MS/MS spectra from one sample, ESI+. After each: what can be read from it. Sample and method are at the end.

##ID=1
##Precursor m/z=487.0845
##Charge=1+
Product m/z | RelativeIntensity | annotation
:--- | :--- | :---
67.9468 | 381 | 
71.9638 | 371 | 
181.0111 | 892 | C6H6NaO5+
199.0210 | 4932 | C6H8NaO6+
311.0522 | 10000 | C15H12NaO6+
329.0630 | 731 | C15H14NaO7+
404.7724 | 376 | 
487.0830 | 2595 | C21H20NaO12+ (precursor)
Result: Likely eriodictoyl-7-O-beta-D-glucopyranosiduronic acid, O=C1CC(c2ccc(O)c(O)c2)Oc2cc(OC3OC(C(=O)O)C(O)C(O)C3O)cc(O)c21 or a close isomer (C21H20O12, [M+Na]+). Retention 4.6 min.
Possible structures for C21H20O12 [M+Na]+ (probability): 0.37 eriodictoyl-7-O-beta-D-glucopyranosiduronic acid, O=C1CC(c2ccc(O)c(O)c2)Oc2cc(OC3OC(C(=O)O)C(O)C(O)C3O)cc(O)c21 | 0.14 O=C1c2c(O)cc(O)cc2OC(c2ccc(O)cc2)C1OC1OC(C(=O)O)C(O)C(O)C1O | 0.49 other

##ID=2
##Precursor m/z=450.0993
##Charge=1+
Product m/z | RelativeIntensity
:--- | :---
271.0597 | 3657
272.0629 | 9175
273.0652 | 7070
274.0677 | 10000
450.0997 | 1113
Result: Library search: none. Candidate ion formulas, none certain: C24H20NO6S+, score 0.11. Neutral losses: C6H8O6 to 274.0677. Retention 4.9 min.

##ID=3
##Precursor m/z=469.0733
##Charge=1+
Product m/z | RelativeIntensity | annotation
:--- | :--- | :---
199.0217 | 1200 | C6H8NaO6+
262.9474 | 605 | 
270.1957 | 643 | 
293.0420 | 10000 | C15H10NaO5+
293.0723 | 796 | 
469.0718 | 1443 | C21H18NaO11+ (precursor)
Result: [M+Na]+ of C21H18O11; a weak lead is baicalin, O=C(O)C1OC(Oc2cc3oc(-c4ccccc4)cc(=O)c3c(O)c2O)C(O)C(O)C1O or something close to it. Retention 4.9 min.
Possible structures for C21H18O11 [M+Na]+ (probability): 0.40 baicalin, O=C(O)C1OC(Oc2cc3oc(-c4ccccc4)cc(=O)c3c(O)c2O)C(O)C(O)C1O | 0.05 Genistein 5-O-glucuronide, O=C(O)C1OC(Oc2cc(O)cc3occ(-c4ccc(O)cc4)c(=O)c23)C(O)C(O)C1O | 0.04 O=C(O)C1OC(Oc2ccc(-c3oc4ccccc4c(=O)c3O)cc2O)C(O)C(O)C1O | 0.04 O=C(O)C1OC(Oc2c(O)cc3c(=O)cc(-c4ccccc4)oc3c2O)C(O)C(O)C1O | 0.47 other

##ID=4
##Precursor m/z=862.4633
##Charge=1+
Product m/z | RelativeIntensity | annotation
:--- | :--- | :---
69.0705 | 5439 | C5H9+
73.0290 | 4255 | C3H5O2+
85.0288 | 5854 | C4H5O2+
97.0287 | 5522 | C5H5O2+
111.1170 | 5674 | C8H15+
115.0391 | 4060 | C5H7O3+
127.0388 | 4382 | C6H7O3+
133.0494 | 6650 | C5H9O4+
145.0494 | 10000 | C6H9O4+
163.0598 | 5190 | C6H11O5+
223.0599 | 1858 | C11H11O5+
241.0704 | 2739 | C11H13O6+
259.0808 | 5249 | C11H15O7+
295.1020 | 4500 | C11H19O9+
Result: Best ion formula, uncertain: C38H72NO20+. Retention 5.0 min.

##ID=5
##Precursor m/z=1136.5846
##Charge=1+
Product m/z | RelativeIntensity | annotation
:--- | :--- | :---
85.0289 | 5190 | C4H5O2+
127.0388 | 1740 | C6H7O3+
129.0546 | 2236 | C6H9O3+
145.0494 | 2734 | C6H9O4+
147.0652 | 1128 | C6H11O4+
189.1638 | 1633 | C14H21+
191.1791 | 7632 | C14H23+
201.1636 | 2219 | C15H21+
203.1789 | 2241 | C15H23+
247.1688 | 2178 | C16H23O2+
391.3361 | 1707 | C29H43+
409.3464 | 2617 | C29H45O+
437.3412 | 6440 | C30H45O2+
455.3512 | 10000 | C30H47O3+
Result: [M+NH4]+ of C54H86O24; a weak lead is Lablaboside B, CC1OC(OC2C(OC3C(OC4CCC5(C)C(CCC6(C)C5CC=C5C7CC(C)(C)CCC7(C(=O)OC7OC(CO)C(O)C(O)C7O)CCC56C)C4(C)CO)OC(C(=O)O)C(O)C3O)OC(CO)C(O)C2O)C(O)C(O)C1O or something close to it. Likely class: Prenol lipids. Retention 5.1 min.

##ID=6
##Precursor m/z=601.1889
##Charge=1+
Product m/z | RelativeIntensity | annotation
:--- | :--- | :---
68.9324 | 549 | 
88.0938 | 559 | 
272.0687 | 667 | C15H12O5+•
338.0999 | 1001 | C16H18O8+•
338.1370 | 1615 | C17H22O7+•
338.1876 | 850 | C22H26O3+•
601.1882 | 10000 | C28H34NaO13+ (precursor)
Result: Likely formula C28H34O13 ([M+Na]+, ion C28H34NaO13+). This scan alone may not settle the call. Retention 5.1 min.

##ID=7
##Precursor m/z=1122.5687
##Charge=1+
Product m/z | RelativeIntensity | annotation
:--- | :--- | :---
85.0289 | 2317 | C4H5O2+
97.0287 | 1835 | C5H5O2+
115.0393 | 1169 | C5H7O3+
133.0493 | 1201 | C5H9O4+
145.0492 | 2349 | C6H9O4+
187.1477 | 1532 | C14H19+
191.1792 | 6289 | C14H23+
201.1637 | 1387 | C15H21+
203.1795 | 1689 | C15H23+
247.1686 | 2014 | C16H23O2+
391.3358 | 1503 | C29H43+
409.3466 | 2878 | C29H45O+
437.3405 | 6567 | C30H45O2+
455.3515 | 10000 | C30H47O3+
Result: [M+NH4]+ of C53H84O24; a weak lead is CC1(C)CCC2(C(=O)OC3OCC(O)C(OC4OC(CO)C(O)C(O)C4O)C3O)C(O)CC3(C)C(=CCC4C5(C)CCC(OC6OC(C(=O)O)C(O)C(O)C6OC6OC(CO)C(O)C(O)C6O)C(C)(C)C5CCC43C)C2C1 or something close to it. Likely class: Prenol lipids. Retention 5.2 min.

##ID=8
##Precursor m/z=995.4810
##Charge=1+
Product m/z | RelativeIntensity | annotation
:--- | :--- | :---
187.0573 | 1711 | C6H12NaO5+
345.0788 | 3193 | C12H18NaO10+
467.3508 | 412 | 
511.3387 | 472 | 
673.3909 | 10000 | 
849.4148 | 885 | C40H65O19+
995.4788 | 4985 | C48H76NaO20+ (precursor)
Result: Likely formula C48H76O20 ([M+Na]+, ion C48H76NaO20+). Likely class: Prenol lipids. Retention 5.4 min.
Possible structures for C48H76O20 [M+Na]+ (probability): 0.24 CC1OC(OC2C(O)C(OC3C(O)CC4(C)C(CCC5(C)C4CC=C4C6CC(C)(C)CCC6(C(=O)OC6OC(CO)C(O)C(O)C6O)CCC45C)C3(C)CO)OC(C(=O)O)C2O)C(O)C(O)C1O | 0.11 CC1OC(OC2C(C(=O)O)OC(OC3C(O)CC4(C)C(CCC5(C)C4CC=C4C6CC(C)(C)CCC6(C(=O)OC6OC(CO)C(O)C(O)C6O)CCC45C)C3(C)CO)C(O)C2O)C(O)C(O)C1O | 0.65 other

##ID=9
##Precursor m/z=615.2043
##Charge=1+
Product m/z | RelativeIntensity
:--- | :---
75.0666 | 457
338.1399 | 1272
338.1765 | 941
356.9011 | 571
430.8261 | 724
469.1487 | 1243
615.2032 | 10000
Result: Best ion formula, uncertain: C31H35O13+. This scan alone may not settle the call. Retention 5.4 min.

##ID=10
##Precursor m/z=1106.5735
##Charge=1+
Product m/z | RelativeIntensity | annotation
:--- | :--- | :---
85.0288 | 1709 | C4H5O2+
97.0288 | 984 | C5H5O2+
115.0388 | 898 | C5H7O3+
127.0387 | 899 | C6H7O3+
133.0493 | 1219 | C5H9O4+
145.0493 | 1584 | C6H9O4+
191.1791 | 5239 | C14H23+
201.1638 | 859 | C15H21+
203.1793 | 2106 | C15H23+
205.1948 | 1918 | C15H25+
247.1696 | 1643 | C16H23O2+
249.1845 | 889 | C16H25O2+
393.3496 | 1367 | C29H45+
439.3564 | 10000 | C30H47O2+
Result: Likely formula C53H84O23 ([M+NH4]+, ion C53H88NO23+). Likely class: Prenol lipids. Retention 5.6 min.
Possible structures for C53H84O23 [M+NH4]+ (probability): 0.07 CC1(C)CCC2(C(=O)OC3OC(CO)C(O)C(O)C3O)CCC3(C)C(=CCC4C5(C)CCC(OC6OC(C(=O)O)C(O)C(OC7OC(CO)C(O)C(O)C7O)C6OC6OC(CO)C(O)C6O)C(C)(C)C5CCC43C)C2C1 | 0.05 Kalopanax-Saponin F, CC1(C)CCC2(C(=O)OC3OC(CO)C(O)C(O)C3O)CCC3(C)C(=CCC4C5(C)CCC(OC6OC(C(=O)O)C(O)C(OC7OC(CO)C(O)C(O)C7O)C6OC6OCC(O)C(O)C6O)C(C)(C)C5CCC43C)C2C1 | 0.04 Tarasaponin IV, CC1(C)CCC2(C(=O)OC3OC(CO)C(O)C(O)C3O)CCC3(C)C(=CCC4C5(C)CCC(OC6OC(C(=O)O)C(OC7OC(CO)C(O)C7O)C(O)C6OC6OC(CO)C(O)C(O)C6O)C(C)(C)C5CCC43C)C2C1 | 0.84 other

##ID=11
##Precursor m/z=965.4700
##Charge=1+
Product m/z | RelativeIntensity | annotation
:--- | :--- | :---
173.0418 | 5957 | C5H10NaO5+
185.0422 | 679 | C6H10NaO5+
199.0213 | 446 | C6H8NaO6+
331.0627 | 5640 | C11H16NaO10+
639.3875 | 369 | 
657.3956 | 10000 | C36H58NaO9+
833.4216 | 335 | 
965.4690 | 9019 | C47H74NaO19+ (precursor)
Result: [M+Na]+ of C47H74O19; a weak lead is CC1(C)CCC2(C(=O)OC3OC(CO)C(O)C(O)C3O)CCC3(C)C(=CCC4C5(C)CCC(OC6OC(C(=O)O)C(O)C(OC7OCC(O)C(O)C7O)C6O)C(C)(CO)C5CCC43C)C2C1 or something close to it. Likely class: Prenol lipids. Retention 5.7 min.

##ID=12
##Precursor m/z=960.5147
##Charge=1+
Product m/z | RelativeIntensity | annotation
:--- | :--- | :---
95.0859 | 1736 | C7H11+
187.1478 | 1648 | C14H19+
189.1634 | 1192 | C14H21+
191.1791 | 5405 | C14H23+
201.1635 | 1948 | C15H21+
203.1429 | 1810 | C14H19O+
203.1790 | 1786 | C15H23+
205.1949 | 2256 | C15H25+
247.1687 | 1448 | C16H23O2+
391.3348 | 1636 | C29H43+
409.3457 | 7720 | C29H45O+
411.3616 | 3420 | C29H47O+
437.3407 | 8516 | C30H45O2+
455.3514 | 10000 | C30H47O3+
Result: Likely CC1(C)CCC2(C(=O)OC3OC(CO)C(O)C(O)C3O)C(O)CC3(C)C(=CCC4C5(C)CCC(OC6OC(C(=O)O)C(OC7OCC(O)C(O)C7O)C(O)C6O)C(C)(C)C5CCC43C)C2C1 or a close isomer (C47H74O19, [M+NH4]+). Retention 5.7 min.

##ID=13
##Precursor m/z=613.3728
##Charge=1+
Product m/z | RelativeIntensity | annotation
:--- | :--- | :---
95.0858 | 2306 | C7H11+
109.1014 | 2440 | C8H13+
149.1323 | 2734 | C11H17+
161.1324 | 2056 | C12H17+
163.1478 | 3030 | C12H19+
175.1481 | 2396 | C13H19+
177.1633 | 3848 | C13H21+
187.1478 | 3503 | C14H19+
189.1635 | 9956 | C14H21+
201.1635 | 5854 | C15H21+
203.1792 | 10000 | C15H23+
391.3356 | 3315 | C29H43+
437.3408 | 5864 | C30H45O2+
567.3670 | 6572 | C35H51O6+ loss of CH2O2
Result: [M+H-2H2O]+ of C36H56O10; a weak lead is CC1(C)CCC2(C(=O)O)CCC3(C)C(=CCC4C5(C)CCC(OC6OC(C(=O)O)C(O)C(O)C6O)C(C)(CO)C5CCC43C)C2C1 or something close to it. Likely class: Prenol lipids. Retention 5.7 min.

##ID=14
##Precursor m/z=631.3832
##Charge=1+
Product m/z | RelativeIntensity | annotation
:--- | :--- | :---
95.0858 | 2534 | C7H11+
109.1012 | 2605 | C8H13+
149.1324 | 4082 | C11H17+
161.1322 | 3066 | C12H17+
163.1478 | 3035 | C12H19+
175.1486 | 2512 | C13H19+
177.1638 | 2805 | C13H21+
187.1477 | 2734 | C14H19+
189.1637 | 8853 | C14H21+
201.1632 | 5898 | C15H21+
203.1793 | 10000 | C15H23+
215.1799 | 2827 | C16H23+
249.1852 | 2798 | C16H25O2+
437.3405 | 7437 | C30H45O2+
Result: [M+H-H2O]+ of C36H56O10; a weak lead is CC1(C)CCC2(C(=O)O)CCC3(C)C(=CCC4C5(C)CCC(OC6OC(C(=O)O)C(O)C(O)C6O)C(C)(CO)C5CCC43C)C2C1 or something close to it. Retention 5.7 min.
Possible structures for C36H56O10 [M+H-H2O]+ (probability): 0.14 CC1(C)CCC2(C(=O)O)CCC3(C)C(=CCC4C5(C)CCC(OC6OC(C(=O)O)C(O)C(O)C6O)C(C)(CO)C5CCC43C)C2C1 | 0.86 other

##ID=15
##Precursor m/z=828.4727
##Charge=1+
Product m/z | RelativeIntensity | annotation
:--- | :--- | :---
95.0860 | 1199 | C7H11+
187.1487 | 1193 | C14H19+
189.1642 | 1248 | C14H21+
191.1792 | 10000 | C14H23+
201.1633 | 2952 | C15H21+
203.1800 | 1854 | C15H23+
205.1953 | 1216 | C15H25+
219.1750 | 1318 | C15H23O+
247.1685 | 2329 | C16H23O2+
391.3364 | 1306 | C29H43+
409.3466 | 2852 | C29H45O+
411.3616 | 1102 | C29H47O+
437.3409 | 4663 | C30H45O2+
455.3514 | 8774 | C30H47O3+
Result: [M+NH4]+ of C42H66O15; a weak lead is CC1(C)CCC2(C(=O)OC3OC(CO)C(O)C(O)C3O)CCC3(C)C(=CCC4C5(C)CCC(OC6OC(C(=O)O)C(O)C(O)C6O)C(C)(C)C5CCC43C)C2C1O or something close to it. Likely class: Prenol lipids. Retention 5.7 min.

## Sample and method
Organism or sample type: Nematanthus
Mass spectrometer: Orbitrap Fusion
Setting: botanical garden, adult live plants
Material: flower
Study: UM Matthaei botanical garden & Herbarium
